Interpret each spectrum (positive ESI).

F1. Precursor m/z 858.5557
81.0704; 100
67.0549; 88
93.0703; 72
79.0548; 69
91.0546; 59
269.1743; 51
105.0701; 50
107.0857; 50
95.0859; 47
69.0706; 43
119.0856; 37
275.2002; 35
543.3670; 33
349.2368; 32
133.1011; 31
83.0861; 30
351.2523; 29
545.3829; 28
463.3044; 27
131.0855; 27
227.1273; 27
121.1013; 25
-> Tentative composition C45H80NO14+. Confidence 0.81. CE 27.5.
Annotated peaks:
67.0549 = C5H7+
69.0706 = C5H9+
79.0548 = C6H7+
81.0704 = C6H9+
83.0861 = C6H11+
91.0546 = C7H7+
93.0703 = C7H9+
95.0859 = C7H11+
105.0701 = C8H9+
107.0857 = C8H11+
119.0856 = C9H11+
121.1013 = C9H13+
131.0855 = C10H11+
133.1011 = C10H13+
227.1273 = C12H19O4+
269.1743 = C15H25O4+
275.2002 = C18H27O2+
349.2368 = C21H33O4+
351.2523 = C21H35O4+
545.3829 = C33H53O6+

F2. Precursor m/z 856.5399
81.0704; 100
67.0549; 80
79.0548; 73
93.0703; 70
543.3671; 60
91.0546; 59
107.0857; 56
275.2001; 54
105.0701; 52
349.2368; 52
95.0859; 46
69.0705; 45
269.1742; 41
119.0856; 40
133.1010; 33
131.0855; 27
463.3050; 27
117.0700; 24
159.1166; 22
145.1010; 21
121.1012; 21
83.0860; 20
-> Fragments with one fitting formula: 159.1166 C12H15+, 145.1010 C11H13+, 133.1010 C10H13+, 131.0855 C10H11+, 121.1012 C9H13+, 119.0856 C9H11+, 117.0700 C9H9+, 107.0857 C8H11+, 105.0701 C8H9+, 95.0859 C7H11+, 93.0703 C7H9+, 91.0546 C7H7+, 83.0860 C6H11+, 81.0704 C6H9+, 79.0548 C6H7+. Commonly read as 91.0546 (benzyl or tropylium), though other structures fit. CE 27.5.

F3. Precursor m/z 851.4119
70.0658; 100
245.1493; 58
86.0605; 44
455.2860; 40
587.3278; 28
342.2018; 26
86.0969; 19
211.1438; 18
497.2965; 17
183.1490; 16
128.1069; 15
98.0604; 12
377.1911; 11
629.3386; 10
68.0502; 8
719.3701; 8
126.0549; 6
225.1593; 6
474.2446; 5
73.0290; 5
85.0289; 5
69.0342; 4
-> Fragments with one fitting formula: 128.1069 C7H14NO+, 126.0549 C6H8NO2+, 98.0604 C5H8NO+, 86.0969 C5H12N+, 86.0605 C4H8NO+. Commonly read as 86.0969 (leucine or isoleucine immonium), though other structures fit. CE 27.5.

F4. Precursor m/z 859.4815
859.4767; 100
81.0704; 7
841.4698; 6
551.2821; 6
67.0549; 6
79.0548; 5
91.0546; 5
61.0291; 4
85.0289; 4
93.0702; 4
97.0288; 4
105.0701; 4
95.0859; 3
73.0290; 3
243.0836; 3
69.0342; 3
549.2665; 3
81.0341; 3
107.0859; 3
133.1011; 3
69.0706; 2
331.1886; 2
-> Fragments with one fitting formula: 133.1011 C10H13+, 107.0859 C8H11+, 105.0701 C8H9+, 97.0288 C5H5O2+, 95.0859 C7H11+, 93.0702 C7H9+, 91.0546 C7H7+, 85.0289 C4H5O2+, 81.0704 C6H9+, 81.0341 C5H5O+, 79.0548 C6H7+, 73.0290 C3H5O2+. Commonly read as 91.0546 (benzyl or tropylium), though other structures fit. CE 27.5.

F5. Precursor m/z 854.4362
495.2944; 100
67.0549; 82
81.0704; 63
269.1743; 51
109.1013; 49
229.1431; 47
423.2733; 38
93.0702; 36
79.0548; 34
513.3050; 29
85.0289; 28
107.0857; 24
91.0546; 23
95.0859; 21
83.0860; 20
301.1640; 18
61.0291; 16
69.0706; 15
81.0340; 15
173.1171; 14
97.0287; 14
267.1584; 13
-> Fragments with one fitting formula: 173.1171 C9H17O3+, 109.1013 C8H13+, 107.0857 C8H11+, 97.0287 C5H5O2+, 95.0859 C7H11+, 93.0702 C7H9+, 91.0546 C7H7+, 85.0289 C4H5O2+, 83.0860 C6H11+, 81.0704 C6H9+, 81.0340 C5H5O+, 79.0548 C6H7+. Commonly read as 91.0546 (benzyl or tropylium), though other structures fit. CE 27.5.

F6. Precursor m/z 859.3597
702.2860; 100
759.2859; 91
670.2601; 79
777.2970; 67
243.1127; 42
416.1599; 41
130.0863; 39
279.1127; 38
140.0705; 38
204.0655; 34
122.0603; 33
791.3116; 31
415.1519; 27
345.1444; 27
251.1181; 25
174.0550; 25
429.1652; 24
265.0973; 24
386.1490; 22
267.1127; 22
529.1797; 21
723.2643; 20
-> Fragments with one fitting formula: 140.0705 C7H10NO2+, 130.0863 C6H12NO2+, 122.0603 C7H8NO+. CE 27.5.

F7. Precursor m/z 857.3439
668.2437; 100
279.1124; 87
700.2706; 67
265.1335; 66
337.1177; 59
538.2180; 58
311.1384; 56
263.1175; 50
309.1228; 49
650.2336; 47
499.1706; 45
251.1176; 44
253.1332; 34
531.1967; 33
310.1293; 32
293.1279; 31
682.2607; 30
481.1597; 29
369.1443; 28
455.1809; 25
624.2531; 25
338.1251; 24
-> Not annotated. CE 27.5.

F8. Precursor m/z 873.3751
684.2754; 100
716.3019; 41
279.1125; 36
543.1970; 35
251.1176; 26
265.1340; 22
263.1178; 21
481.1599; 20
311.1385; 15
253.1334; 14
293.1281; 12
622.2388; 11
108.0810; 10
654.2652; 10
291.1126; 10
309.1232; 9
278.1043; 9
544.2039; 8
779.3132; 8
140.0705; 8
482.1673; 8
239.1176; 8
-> Fragments with one fitting formula: 140.0705 C7H10NO2+, 108.0810 C7H10N+. CE 27.5.

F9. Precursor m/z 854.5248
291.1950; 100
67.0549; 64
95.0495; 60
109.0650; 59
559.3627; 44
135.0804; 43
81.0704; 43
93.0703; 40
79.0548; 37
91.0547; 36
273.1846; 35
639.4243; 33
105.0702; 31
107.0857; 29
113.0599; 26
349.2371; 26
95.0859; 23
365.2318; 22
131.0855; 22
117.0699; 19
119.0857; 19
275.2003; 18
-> Fragments with one fitting formula: 135.0804 C9H11O+, 131.0855 C10H11+, 119.0857 C9H11+, 117.0699 C9H9+, 113.0599 C6H9O2+, 109.0650 C7H9O+, 107.0857 C8H11+, 105.0702 C8H9+, 95.0859 C7H11+, 95.0495 C6H7O+, 93.0703 C7H9+, 91.0547 C7H7+, 81.0704 C6H9+, 79.0548 C6H7+. Commonly read as 91.0547 (benzyl or tropylium), though other structures fit. CE 27.5.

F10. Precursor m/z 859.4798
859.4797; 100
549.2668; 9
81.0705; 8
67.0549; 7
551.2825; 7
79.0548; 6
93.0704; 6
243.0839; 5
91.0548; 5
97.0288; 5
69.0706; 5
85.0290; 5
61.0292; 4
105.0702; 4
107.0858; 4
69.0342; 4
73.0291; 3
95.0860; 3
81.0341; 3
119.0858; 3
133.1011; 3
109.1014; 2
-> Tentative composition C45H72NaO14+. Confidence 0.65. CE 27.5.
Annotated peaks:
61.0292 = C2H5O2+
67.0549 = C5H7+
69.0342 = C4H5O+
69.0706 = C5H9+
73.0291 = C3H5O2+
79.0548 = C6H7+
81.0341 = C5H5O+
81.0705 = C6H9+
85.0290 = C4H5O2+
91.0548 = C7H7+
93.0704 = C7H9+
95.0860 = C7H11+
97.0288 = C5H5O2+
105.0702 = C8H9+
107.0858 = C8H11+
109.1014 = C8H13+
119.0858 = C9H11+
133.1011 = C10H13+
243.0839 = C9H16NaO6+
549.2668 = C27H42NaO10+
551.2825 = C27H44NaO10+
859.4797 = precursor

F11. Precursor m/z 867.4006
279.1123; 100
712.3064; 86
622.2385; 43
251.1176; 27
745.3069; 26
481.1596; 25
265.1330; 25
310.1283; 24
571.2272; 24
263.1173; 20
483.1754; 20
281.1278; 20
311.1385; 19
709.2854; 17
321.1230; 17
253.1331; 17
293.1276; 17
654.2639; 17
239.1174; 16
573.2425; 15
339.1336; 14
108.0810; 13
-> Fragments with one fitting formula: 108.0810 C7H10N+. CE 27.5.

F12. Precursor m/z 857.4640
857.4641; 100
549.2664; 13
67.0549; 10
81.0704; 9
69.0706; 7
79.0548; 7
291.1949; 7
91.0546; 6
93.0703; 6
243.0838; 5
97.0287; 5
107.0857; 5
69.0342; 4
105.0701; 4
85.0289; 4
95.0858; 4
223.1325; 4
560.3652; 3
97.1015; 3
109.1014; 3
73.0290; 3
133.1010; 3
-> Fragments with one fitting formula: 133.1010 C10H13+, 109.1014 C8H13+, 107.0857 C8H11+, 105.0701 C8H9+, 97.1015 C7H13+, 97.0287 C5H5O2+, 95.0858 C7H11+, 93.0703 C7H9+, 91.0546 C7H7+, 85.0289 C4H5O2+, 81.0704 C6H9+, 79.0548 C6H7+, 73.0290 C3H5O2+. Commonly read as 91.0546 (benzyl or tropylium), though other structures fit. CE 27.5.

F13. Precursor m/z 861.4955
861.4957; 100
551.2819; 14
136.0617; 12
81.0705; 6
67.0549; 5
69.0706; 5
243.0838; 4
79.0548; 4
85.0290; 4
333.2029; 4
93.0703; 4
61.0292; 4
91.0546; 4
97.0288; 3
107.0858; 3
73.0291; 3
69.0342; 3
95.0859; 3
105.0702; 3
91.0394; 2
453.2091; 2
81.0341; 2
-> Fragments with one fitting formula: 136.0617 C5H6N5+, 107.0858 C8H11+, 105.0702 C8H9+, 97.0288 C5H5O2+, 95.0859 C7H11+, 93.0703 C7H9+, 91.0546 C7H7+, 91.0394 C3H7O3+, 85.0290 C4H5O2+, 81.0705 C6H9+, 81.0341 C5H5O+, 79.0548 C6H7+. Commonly read as 136.0617 (protonated adenine), 91.0546 (benzyl or tropylium), though other structures fit. CE 27.5.

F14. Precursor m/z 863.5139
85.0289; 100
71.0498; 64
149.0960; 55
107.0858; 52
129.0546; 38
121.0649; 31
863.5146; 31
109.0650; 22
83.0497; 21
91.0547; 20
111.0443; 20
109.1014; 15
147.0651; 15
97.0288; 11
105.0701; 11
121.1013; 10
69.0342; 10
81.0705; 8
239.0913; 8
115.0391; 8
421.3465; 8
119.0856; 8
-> Tentative composition C47H75O14+. Confidence 0.81. CE 27.5.
Annotated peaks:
69.0342 = C4H5O+
71.0498 = C4H7O+
81.0705 = C6H9+
83.0497 = C5H7O+
85.0289 = C4H5O2+
91.0547 = C7H7+
97.0288 = C5H5O2+
105.0701 = C8H9+
107.0858 = C8H11+
109.0650 = C7H9O+
109.1014 = C8H13+
111.0443 = C6H7O2+
115.0391 = C5H7O3+
119.0856 = C9H11+
121.0649 = C8H9O+
121.1013 = C9H13+
129.0546 = C6H9O3+
147.0651 = C6H11O4+
149.0960 = C10H13O+
239.0913 = C12H15O5+
421.3465 = C30H45O+
863.5146 = precursor
Ranked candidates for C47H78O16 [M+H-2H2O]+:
Ardisianoside c, CC1OC(OC2C(OC3COC(OC4CCC5(C)C(CCC6(C)C5CCC57OCC8(CCC(C)(C)CC85)C(O)CC67C)C4(C)C)C(O)C3O)OC(CO)C(O)C2O)C(O)C(O)C1O, p=0.21
not listed, p=0.79

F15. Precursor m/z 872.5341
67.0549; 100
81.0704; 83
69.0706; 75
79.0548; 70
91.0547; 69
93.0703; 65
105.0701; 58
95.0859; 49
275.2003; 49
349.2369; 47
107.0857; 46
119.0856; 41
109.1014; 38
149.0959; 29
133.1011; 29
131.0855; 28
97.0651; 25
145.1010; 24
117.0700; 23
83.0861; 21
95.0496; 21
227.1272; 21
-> Fragments with one fitting formula: 149.0959 C10H13O+, 145.1010 C11H13+, 133.1011 C10H13+, 131.0855 C10H11+, 119.0856 C9H11+, 117.0700 C9H9+, 109.1014 C8H13+, 107.0857 C8H11+, 105.0701 C8H9+, 97.0651 C6H9O+, 95.0859 C7H11+, 95.0496 C6H7O+, 93.0703 C7H9+, 91.0547 C7H7+, 83.0861 C6H11+, 81.0704 C6H9+, 79.0548 C6H7+. Commonly read as 91.0547 (benzyl or tropylium), though other structures fit. CE 27.5.

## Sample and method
Study organism: Ziziphus jujuba
Instrument: Q Exactive
Title: Reference metabolome of Ziziphus jujuba, several tissues, redundant spectra removed
